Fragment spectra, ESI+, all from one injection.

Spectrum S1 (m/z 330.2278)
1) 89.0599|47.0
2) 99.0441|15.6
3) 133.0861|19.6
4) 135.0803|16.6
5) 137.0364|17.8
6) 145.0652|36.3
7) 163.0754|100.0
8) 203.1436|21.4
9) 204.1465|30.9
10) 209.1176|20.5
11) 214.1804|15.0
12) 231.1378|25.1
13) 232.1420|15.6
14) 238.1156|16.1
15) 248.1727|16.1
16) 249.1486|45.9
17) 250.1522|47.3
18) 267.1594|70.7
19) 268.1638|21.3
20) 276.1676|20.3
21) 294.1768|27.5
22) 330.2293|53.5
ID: Tentative composition C17H32NO5+. Confidence 0.85. Retention time: 5.1 min.
Chance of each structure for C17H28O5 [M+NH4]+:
- Arteether, CCOC1OC2OC3(C)CCC4C(C)CCC(C1C)C24OO3 (17%)
- none of these (83%)
Peak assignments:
- 330.2293: C17H32NO5+ precursor
- 267.1594: C15H23O4+ loss of C2H9NO
- 249.1486: C15H21O3+ loss of C2H11NO2
- 231.1378: C15H19O2+ loss of C2H13NO3
- 214.1804: C12H24NO2+
- 203.1436: C14H19O+
- 163.0754: C10H11O2+
- 145.0652: C10H9O+
- 135.0803: C9H11O+
- 99.0441: C5H7O2+

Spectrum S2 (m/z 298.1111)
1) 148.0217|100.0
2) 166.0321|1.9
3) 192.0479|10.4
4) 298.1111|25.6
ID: C14H20NO4S+; most likely C14H19NO4S as [M+H]+. No structure assigned. Confidence 0.86. Retention time: 6.1 min.
Chance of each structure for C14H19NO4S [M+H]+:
- OCCOCCOCCOCc1nc2ccccc2s1 (in silico) (22%)
- none of these (78%)
Peak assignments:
- 298.1111: C14H20NO4S+ precursor
- 192.0479: C10H10NOS+
- 148.0217: C8H6NS+

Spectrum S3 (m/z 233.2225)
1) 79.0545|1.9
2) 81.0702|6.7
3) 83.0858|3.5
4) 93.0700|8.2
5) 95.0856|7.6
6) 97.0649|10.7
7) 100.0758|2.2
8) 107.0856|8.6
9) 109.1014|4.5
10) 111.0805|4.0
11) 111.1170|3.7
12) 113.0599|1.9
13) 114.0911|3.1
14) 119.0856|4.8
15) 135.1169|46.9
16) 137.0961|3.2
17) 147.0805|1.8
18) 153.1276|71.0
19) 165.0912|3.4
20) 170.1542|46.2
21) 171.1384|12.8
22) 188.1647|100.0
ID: Neutral losses: C2H7N to 188.1647. Tentative formulas, best first: C12H29N2O2+ (score 0.12, explains 67%). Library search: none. Retention time: 4.9 min.

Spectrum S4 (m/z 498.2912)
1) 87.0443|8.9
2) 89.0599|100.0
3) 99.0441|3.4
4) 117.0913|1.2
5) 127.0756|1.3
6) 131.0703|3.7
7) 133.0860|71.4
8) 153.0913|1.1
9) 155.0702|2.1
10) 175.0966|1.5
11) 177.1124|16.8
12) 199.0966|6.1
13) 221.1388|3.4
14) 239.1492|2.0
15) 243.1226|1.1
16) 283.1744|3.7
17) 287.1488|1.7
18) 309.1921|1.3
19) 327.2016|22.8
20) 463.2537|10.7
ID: Tentative composition C22H44NO11+. This ion alone may not settle the call. Confidence 0.86. Retention time: 6.0 min.
Peak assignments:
- 463.2537: C22H39O10+ loss of H2O + NH3
- 327.2016: C14H31O8+
- 199.0966: C10H15O4+
- 177.1124: C8H17O4+
- 89.0599: C4H9O2+
- 87.0443: C4H7O2+

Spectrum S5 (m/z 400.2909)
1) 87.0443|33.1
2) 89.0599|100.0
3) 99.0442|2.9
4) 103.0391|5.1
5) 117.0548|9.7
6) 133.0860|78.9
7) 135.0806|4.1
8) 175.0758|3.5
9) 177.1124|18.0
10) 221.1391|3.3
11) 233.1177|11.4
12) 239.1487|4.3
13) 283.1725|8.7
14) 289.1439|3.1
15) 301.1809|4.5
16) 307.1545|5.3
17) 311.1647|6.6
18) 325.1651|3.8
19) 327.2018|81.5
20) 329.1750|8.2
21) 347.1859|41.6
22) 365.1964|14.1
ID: Tentatively CC(C)(C)OCCOCCOCCOCCOCCOCCOCCO (C18H38O8, [M+NH4]+). Likely class: Organooxygen compounds. Confidence 0.58. Retention time: 5.5 min.
Chance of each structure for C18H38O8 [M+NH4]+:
- CC(C)(C)OCCOCCOCCOCCOCCOCCOCCO (58%)
- CCC(C)OCCOCCOCCOCCOCCOCCOCCO (5%)
- none of these (37%)
Peak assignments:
- 327.2018: C14H31O8+ loss of C4H11N
- 239.1487: C10H23O6+
- 177.1124: C8H17O4+
- 135.0806: C9H11O+
- 117.0548: C5H9O3+
- 103.0391: C4H7O3+
- 89.0599: C4H9O2+
- 87.0443: C4H7O2+

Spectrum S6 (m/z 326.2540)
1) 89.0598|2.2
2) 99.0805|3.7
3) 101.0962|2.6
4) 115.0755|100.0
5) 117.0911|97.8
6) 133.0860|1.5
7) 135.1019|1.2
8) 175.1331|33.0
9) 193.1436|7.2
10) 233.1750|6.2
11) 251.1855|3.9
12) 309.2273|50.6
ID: Tentatively PPG (5), CC(O)COC(C)COC(C)COC(C)COC(C)CO or a related isomer (C15H32O6, [M+NH4]+). Likely class: Organooxygen compounds. Confidence 0.56. Retention time: 5.3 min.
Chance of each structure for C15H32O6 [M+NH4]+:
- PPG (5), CC(O)COC(C)COC(C)COC(C)COC(C)CO (33%)
- OCCCOCCCOCCCOCCCOCCCO (22%)
- CC(O)COCC(C)OCC(C)OCC(C)OCC(C)O (in silico) (6%)
- CC(O)COC(C)COCC(C)OCC(C)OCC(C)O (4%)
- CC(O)COCC(C)OC(C)COCC(C)OC(C)CO (3%)
- none of these (32%)
Peak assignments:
- 309.2273: C15H33O6+ loss of NH3
- 233.1750: C12H25O4+ loss of C3H11NO2
- 193.1436: C9H21O4+
- 175.1331: C9H19O3+
- 117.0911: C6H13O2+
- 115.0755: C6H11O2+

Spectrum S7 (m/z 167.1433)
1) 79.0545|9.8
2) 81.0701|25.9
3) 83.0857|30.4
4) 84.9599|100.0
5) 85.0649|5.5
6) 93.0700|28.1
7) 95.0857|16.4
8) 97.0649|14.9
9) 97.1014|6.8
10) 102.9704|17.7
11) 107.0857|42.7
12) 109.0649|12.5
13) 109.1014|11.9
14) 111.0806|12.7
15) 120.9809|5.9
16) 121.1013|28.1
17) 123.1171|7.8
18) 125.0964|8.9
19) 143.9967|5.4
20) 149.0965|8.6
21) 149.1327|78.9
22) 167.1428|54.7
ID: Ion formula C11H19O+; adduct and structure open. Possibly formed in the source. Confidence 1.00. Retention time: 5.8 min.
Peak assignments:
- 167.1428: C11H19O+ precursor
- 149.1327: C11H17+ loss of H2O
- 125.0964: C8H13O+ loss of C3H6
- 123.1171: C9H15+ loss of C2H4O
- 121.1013: C9H13+ loss of C2H6O
- 111.0806: C7H11O+ loss of C4H8
- 109.1014: C8H13+ loss of C3H6O
- 109.0649: C7H9O+ loss of C4H10
- 107.0857: C8H11+ loss of C3H8O
- 97.1014: C7H13+ loss of C4H6O
- 97.0649: C6H9O+ loss of C5H10
- 95.0857: C7H11+ loss of C4H8O
- 93.0700: C7H9+ loss of C4H10O
- 85.0649: C5H9O+ loss of C6H10
- 83.0857: C6H11+ loss of C5H8O
- 81.0701: C6H9+ loss of C5H10O
- 79.0545: C6H7+ loss of C5H12O

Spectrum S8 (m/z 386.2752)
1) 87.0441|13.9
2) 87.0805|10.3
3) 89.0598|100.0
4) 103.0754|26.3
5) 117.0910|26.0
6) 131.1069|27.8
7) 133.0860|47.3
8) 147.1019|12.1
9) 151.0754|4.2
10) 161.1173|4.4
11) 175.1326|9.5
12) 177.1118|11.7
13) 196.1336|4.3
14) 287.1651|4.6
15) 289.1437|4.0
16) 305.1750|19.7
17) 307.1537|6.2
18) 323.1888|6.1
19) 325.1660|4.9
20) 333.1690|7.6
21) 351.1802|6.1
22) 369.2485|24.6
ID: Tentatively CCCOCCOCCOCCOCCOCCOCCOCCO (C17H36O8, [M+NH4]+). Likely class: Organooxygen compounds. Confidence 0.59. Retention time: 5.2 min.
Chance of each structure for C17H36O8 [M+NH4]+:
- CCCOCCOCCOCCOCCOCCOCCOCCO (59%)
- CC(C)OCCOCCOCCOCCOCCOCCOCCO (6%)
- none of these (35%)
Peak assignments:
- 369.2485: C17H37O8+ loss of NH3
- 196.1336: C11H18NO2+
- 177.1118: C8H17O4+
- 175.1326: C9H19O3+
- 161.1173: C8H17O3+
- 151.0754: C9H11O2+
- 147.1019: C7H15O3+
- 131.1069: C7H15O2+
- 117.0910: C6H13O2+
- 103.0754: C5H11O2+
- 89.0598: C4H9O2+
- 87.0805: C5H11O+
- 87.0441: C4H7O2+

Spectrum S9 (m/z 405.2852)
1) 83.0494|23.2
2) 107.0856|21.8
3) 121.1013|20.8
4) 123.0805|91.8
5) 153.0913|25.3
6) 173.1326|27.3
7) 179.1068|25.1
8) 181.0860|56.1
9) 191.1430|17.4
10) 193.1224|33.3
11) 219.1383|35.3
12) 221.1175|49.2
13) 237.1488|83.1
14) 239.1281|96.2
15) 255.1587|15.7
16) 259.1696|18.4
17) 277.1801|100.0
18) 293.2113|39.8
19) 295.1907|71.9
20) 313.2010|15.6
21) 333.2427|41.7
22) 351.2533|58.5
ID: Neutral losses: 3 H2O to 351.2533. By mass alone: 173.1326 C13H17+, 153.0913 C9H13O2+, 123.0805 C8H11O+, 121.1013 C9H13+, 107.0856 C8H11+, 83.0494 C5H7O+. Tentative formulas, best first: C21H41O7+ (score 0.14, explains 68%). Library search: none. Retention time: 5.2 min.

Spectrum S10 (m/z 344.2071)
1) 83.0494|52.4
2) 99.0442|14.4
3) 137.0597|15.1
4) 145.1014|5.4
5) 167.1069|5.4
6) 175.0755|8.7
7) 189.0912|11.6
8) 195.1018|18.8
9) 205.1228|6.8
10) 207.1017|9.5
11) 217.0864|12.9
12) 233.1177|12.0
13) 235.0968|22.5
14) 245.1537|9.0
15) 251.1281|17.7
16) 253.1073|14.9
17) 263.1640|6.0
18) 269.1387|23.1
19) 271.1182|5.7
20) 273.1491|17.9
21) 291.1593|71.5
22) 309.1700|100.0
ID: C17H30NO6+; most likely C17H26O6 as [M+NH4]+. No structure assigned. Confidence 0.90. Retention time: 5.2 min.
Peak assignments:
- 309.1700: C17H25O5+ loss of H2O + NH3
- 291.1593: C17H23O4+ loss of 2 H2O + NH3
- 273.1491: C17H21O3+ loss of H9NO3
- 271.1182: C13H19O6+ loss of C4H11N
- 269.1387: C14H21O5+ loss of C3H9NO
- 263.1640: C16H23O3+ loss of CH7NO3
- 251.1281: C14H19O4+ loss of C3H11NO2
- 245.1537: C16H21O2+ loss of CH9NO4
- 233.1177: C14H17O3+
- 195.1018: C11H15O3+
- 189.0912: C12H13O2+
- 175.0755: C11H11O2+
- 167.1069: C10H15O2+
- 145.1014: C11H13+
- 137.0597: C8H9O2+
- 99.0442: C5H7O2+
- 83.0494: C5H7O+

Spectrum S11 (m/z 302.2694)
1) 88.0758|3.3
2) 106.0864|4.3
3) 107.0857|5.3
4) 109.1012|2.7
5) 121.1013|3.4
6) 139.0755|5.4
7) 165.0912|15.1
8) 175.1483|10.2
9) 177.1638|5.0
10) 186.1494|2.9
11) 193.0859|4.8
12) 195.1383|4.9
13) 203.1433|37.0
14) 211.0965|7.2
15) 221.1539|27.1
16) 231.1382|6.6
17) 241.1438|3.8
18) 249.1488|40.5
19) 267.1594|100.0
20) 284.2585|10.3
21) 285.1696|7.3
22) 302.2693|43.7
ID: Tentative composition C17H36NO3+. Some main peaks are unassigned, so the spectrum may be mixed. Retention time: 5.9 min.

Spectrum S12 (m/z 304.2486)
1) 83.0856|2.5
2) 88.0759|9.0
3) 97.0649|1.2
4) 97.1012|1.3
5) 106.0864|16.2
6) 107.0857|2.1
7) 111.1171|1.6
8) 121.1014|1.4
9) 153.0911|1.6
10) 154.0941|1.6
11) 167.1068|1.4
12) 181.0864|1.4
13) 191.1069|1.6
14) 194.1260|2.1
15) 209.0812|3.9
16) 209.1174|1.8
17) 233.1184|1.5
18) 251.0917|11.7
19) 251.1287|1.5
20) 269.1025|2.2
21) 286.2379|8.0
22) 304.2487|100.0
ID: C16H34NO4+; most likely C16H33NO4 as [M+H]+. No structure assigned. Confidence 0.79. Retention time: 5.0 min.
Peak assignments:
- 304.2487: C16H34NO4+ precursor
- 286.2379: C16H32NO3+ loss of H2O
- 167.1068: C10H15O2+
- 153.0911: C9H13O2+
- 121.1014: C9H13+
- 111.1171: C8H15+
- 107.0857: C8H11+
- 106.0864: C4H12NO2+
- 97.1012: C7H13+
- 97.0649: C6H9O+
- 88.0759: C4H10NO+
- 83.0856: C6H11+

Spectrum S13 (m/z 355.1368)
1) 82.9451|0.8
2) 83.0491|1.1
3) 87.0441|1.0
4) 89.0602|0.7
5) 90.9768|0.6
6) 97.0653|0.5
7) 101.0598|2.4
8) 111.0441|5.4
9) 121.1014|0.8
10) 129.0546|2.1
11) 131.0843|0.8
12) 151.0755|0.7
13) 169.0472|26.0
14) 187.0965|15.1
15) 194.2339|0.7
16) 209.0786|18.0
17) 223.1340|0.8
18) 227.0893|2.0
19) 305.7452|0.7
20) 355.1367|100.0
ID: Tentatively 6-[2-(5-carboxypentanoyloxy)propoxy]-6-oxohexanoic acid, CC(COC(=O)CCCCC(=O)O)OC(=O)CCCCC(=O)O (C15H24O8, [M+Na]+). Likely class: Carboxylic acids and derivatives. Confidence 0.50. Retention time: 6.1 min.
Chance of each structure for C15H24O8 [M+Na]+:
- 6-[2-(5-carboxypentanoyloxy)propoxy]-6-oxohexanoic acid, CC(COC(=O)CCCCC(=O)O)OC(=O)CCCCC(=O)O (50%)
- 6-[3-(5-carboxypentanoyloxy)propoxy]-6-oxohexanoic acid, O=C(O)CCCCC(=O)OCCCOC(=O)CCCCC(=O)O (8%)
- 6-[1-(5-carboxypentanoyloxy)propoxy]-6-oxohexanoic acid, CCC(OC(=O)CCCCC(=O)O)OC(=O)CCCCC(=O)O (4%)
- none of these (38%)
Peak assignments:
- 355.1367: C15H24NaO8+ precursor
- 227.0893: C9H16NaO5+
- 209.0786: C9H14NaO4+
- 187.0965: C9H15O4+
- 169.0472: C6H10NaO4+
- 129.0546: C6H9O3+
- 111.0441: C6H7O2+
- 101.0598: C5H9O2+
- 87.0441: C4H7O2+
- 83.0491: C5H7O+

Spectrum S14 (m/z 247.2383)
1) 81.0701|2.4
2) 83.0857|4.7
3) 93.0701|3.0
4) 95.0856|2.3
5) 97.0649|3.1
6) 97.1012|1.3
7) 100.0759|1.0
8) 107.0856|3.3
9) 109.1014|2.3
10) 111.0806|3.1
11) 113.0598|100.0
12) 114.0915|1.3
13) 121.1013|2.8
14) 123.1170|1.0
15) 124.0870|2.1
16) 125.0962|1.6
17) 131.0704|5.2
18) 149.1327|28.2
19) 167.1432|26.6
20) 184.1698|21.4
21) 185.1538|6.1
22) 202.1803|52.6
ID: Neutral losses: C2H7N to 202.1803. Tentative formulas, best first: C13H31N2O2+ (score 0.13, explains 71%). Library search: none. Retention time: 5.8 min.

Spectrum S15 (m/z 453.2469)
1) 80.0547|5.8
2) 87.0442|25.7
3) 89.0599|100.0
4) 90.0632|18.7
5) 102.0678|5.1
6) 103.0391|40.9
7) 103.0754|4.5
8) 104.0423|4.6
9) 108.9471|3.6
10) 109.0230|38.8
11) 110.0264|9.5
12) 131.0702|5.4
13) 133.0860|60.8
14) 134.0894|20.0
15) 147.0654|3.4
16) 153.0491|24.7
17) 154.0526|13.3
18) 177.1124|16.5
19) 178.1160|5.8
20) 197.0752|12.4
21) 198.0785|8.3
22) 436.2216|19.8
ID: Neutral losses: NH3 to 436.2216. By mass alone: 131.0702 C6H11O3+, 103.0391 C4H7O3+, 89.0599 C4H9O2+, 87.0442 C4H7O2+. Formula: undetermined. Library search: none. Retention time: 5.1 min.

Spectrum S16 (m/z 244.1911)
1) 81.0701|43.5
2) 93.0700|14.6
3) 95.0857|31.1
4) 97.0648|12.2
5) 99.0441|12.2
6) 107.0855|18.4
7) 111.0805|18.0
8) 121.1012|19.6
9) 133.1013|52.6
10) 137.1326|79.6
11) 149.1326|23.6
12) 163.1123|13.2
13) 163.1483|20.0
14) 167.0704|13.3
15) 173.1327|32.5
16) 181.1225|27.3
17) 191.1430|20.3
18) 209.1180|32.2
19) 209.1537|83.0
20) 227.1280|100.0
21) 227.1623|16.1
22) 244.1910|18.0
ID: C13H26NO3+; most likely C13H22O3 as [M+NH4]+. No structure assigned. Confidence 0.88. Retention time: 6.1 min.
Chance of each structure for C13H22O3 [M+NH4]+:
- tridecane-2,7,12-trione, CC(=O)CCCCC(=O)CCCCC(C)=O (27%)
- none of these (73%)
Peak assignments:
- 244.1910: C13H26NO3+ precursor
- 209.1537: C13H21O2+ loss of H2O + NH3
- 191.1430: C13H19O+ loss of 2 H2O + NH3
- 181.1225: C11H17O2+ loss of C2H9NO
- 173.1327: C13H17+ loss of H9NO3
- 163.1483: C12H19+ loss of CH7NO3
- 163.1123: C11H15O+ loss of C2H11NO2
- 149.1326: C11H17+ loss of C2H9NO3
- 137.1326: C10H17+
- 121.1012: C9H13+
- 111.0805: C7H11O+
- 107.0855: C8H11+
- 99.0441: C5H7O2+
- 97.0648: C6H9O+
- 95.0857: C7H11+
- 93.0700: C7H9+
- 81.0701: C6H9+

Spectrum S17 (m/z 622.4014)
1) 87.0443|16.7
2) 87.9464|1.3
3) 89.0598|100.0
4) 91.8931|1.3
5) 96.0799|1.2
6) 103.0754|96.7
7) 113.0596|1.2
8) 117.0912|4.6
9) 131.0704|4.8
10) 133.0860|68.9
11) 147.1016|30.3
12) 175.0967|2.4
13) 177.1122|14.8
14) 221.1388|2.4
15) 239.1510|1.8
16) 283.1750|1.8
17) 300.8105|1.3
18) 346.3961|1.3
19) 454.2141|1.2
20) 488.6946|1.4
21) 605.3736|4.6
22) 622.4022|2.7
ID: Tentatively COCCOCCOCCOCCOCCOCCOCCOCCOCCOCCOCCOCCOCCO (C27H56O14, [M+NH4]+). Likely class: Organooxygen compounds. Confidence 0.65. Retention time: 4.9 min.
Chance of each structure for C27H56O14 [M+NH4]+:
- COCCOCCOCCOCCOCCOCCOCCOCCOCCOCCOCCOCCOCCO (65%)
- none of these (35%)
Peak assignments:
- 622.4022: C27H60NO14+ precursor
- 605.3736: C27H57O14+ loss of NH3
- 177.1122: C8H17O4+
- 147.1016: C7H15O3+
- 131.0704: C6H11O3+
- 117.0912: C6H13O2+
- 103.0754: C5H11O2+
- 89.0598: C4H9O2+
- 87.0443: C4H7O2+

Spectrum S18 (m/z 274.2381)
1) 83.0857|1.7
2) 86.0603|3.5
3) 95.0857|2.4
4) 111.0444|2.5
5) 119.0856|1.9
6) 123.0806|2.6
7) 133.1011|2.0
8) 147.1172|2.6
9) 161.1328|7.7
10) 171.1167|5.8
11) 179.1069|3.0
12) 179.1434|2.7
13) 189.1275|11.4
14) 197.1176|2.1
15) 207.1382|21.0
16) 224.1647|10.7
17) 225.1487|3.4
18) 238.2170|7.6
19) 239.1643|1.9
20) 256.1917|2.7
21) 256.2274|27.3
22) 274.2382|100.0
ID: C15H32NO3+; most likely C15H31NO3 as [M+H]+. No structure assigned. Retention time: 5.9 min.

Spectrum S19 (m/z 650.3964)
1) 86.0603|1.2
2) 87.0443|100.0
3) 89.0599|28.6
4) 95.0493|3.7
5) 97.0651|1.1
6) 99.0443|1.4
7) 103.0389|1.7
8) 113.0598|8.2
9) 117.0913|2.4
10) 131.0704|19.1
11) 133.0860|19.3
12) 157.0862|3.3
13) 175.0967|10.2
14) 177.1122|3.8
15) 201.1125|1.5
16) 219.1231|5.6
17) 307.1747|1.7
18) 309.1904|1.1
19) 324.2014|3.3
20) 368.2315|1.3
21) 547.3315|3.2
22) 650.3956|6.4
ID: Likely CC(=O)OCCOCCOCCOCCOCCOCCOCCOCCOCCOCCOCCOCCOCCO (C28H56O15, [M+NH4]+). Likely class: Carboxylic acids and derivatives. Confidence 0.73. Retention time: 4.9 min.
Chance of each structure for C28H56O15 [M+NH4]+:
- CC(=O)OCCOCCOCCOCCOCCOCCOCCOCCOCCOCCOCCOCCOCCO (73%)
- none of these (27%)
Peak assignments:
- 650.3956: C28H60NO15+ precursor
- 219.1231: C10H19O5+
- 175.0967: C8H15O4+
- 131.0704: C6H11O3+
- 113.0598: C6H9O2+
- 89.0599: C4H9O2+
- 87.0443: C4H7O2+

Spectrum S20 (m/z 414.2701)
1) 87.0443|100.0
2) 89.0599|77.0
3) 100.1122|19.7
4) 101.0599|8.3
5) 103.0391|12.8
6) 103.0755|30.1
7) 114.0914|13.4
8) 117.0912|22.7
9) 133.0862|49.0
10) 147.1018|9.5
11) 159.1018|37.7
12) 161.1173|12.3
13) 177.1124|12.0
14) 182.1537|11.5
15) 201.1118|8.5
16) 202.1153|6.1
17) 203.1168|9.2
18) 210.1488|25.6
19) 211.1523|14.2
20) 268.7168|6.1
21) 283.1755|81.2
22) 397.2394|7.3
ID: Tentative composition C18H40NO9+. Confidence 0.58. Retention time: 5.6 min.
Chance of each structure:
- OCCOCCOCCN(CCOCCOCCO)CCOCCOCCO as [M+H]+ (29%)
- CC(C)(C)OC(=O)COCCOCCOCCOCCOCCOCCO as [M+NH4]+ (5%)
- none of these (66%)
Peak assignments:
- 283.1755: C12H27O7+
- 210.1488: C12H20NO2+
- 201.1118: C10H17O4+
- 182.1537: C11H20NO+
- 177.1124: C8H17O4+
- 161.1173: C8H17O3+
- 159.1018: C8H15O3+
- 147.1018: C7H15O3+
- 117.0912: C6H13O2+
- 114.0914: C6H12NO+
- 103.0755: C5H11O2+
- 103.0391: C4H7O3+
- 101.0599: C5H9O2+
- 100.1122: C6H14N+
- 89.0599: C4H9O2+
- 87.0443: C4H7O2+

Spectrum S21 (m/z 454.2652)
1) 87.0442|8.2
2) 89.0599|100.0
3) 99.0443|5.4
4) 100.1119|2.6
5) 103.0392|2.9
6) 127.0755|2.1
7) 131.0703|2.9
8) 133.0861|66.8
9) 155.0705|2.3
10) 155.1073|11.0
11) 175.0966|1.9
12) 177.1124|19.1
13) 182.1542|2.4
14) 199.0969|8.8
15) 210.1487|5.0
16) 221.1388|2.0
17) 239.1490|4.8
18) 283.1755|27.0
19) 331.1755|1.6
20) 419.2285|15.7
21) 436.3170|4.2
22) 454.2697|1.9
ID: Tentative composition C20H40NO10+. Confidence 0.79. Retention time: 5.8 min.
Peak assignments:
- 454.2697: C20H40NO10+ precursor
- 419.2285: C20H35O9+ loss of H2O + NH3
- 283.1755: C12H27O7+
- 239.1490: C10H23O6+
- 210.1487: C12H20NO2+
- 199.0969: C10H15O4+
- 177.1124: C8H17O4+
- 155.1073: C9H15O2+
- 99.0443: C5H7O2+
- 89.0599: C4H9O2+
- 87.0442: C4H7O2+

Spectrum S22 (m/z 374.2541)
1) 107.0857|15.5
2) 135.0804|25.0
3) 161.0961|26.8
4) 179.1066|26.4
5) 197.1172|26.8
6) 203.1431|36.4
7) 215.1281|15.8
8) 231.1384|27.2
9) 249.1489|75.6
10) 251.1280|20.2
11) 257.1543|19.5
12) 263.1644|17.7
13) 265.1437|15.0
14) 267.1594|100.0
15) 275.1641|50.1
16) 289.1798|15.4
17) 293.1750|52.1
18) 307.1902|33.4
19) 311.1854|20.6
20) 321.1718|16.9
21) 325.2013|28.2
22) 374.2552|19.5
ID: Probably not a sample metabolite as such: calcium adduct ion, CaC14H39N4O3Na+. Confidence 0.54. Retention time: 5.3 min.

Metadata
Source given for the study: Ocean Environmental Samples
Mass spectrometer: Q Exactive
Method: Q Exactive
Project: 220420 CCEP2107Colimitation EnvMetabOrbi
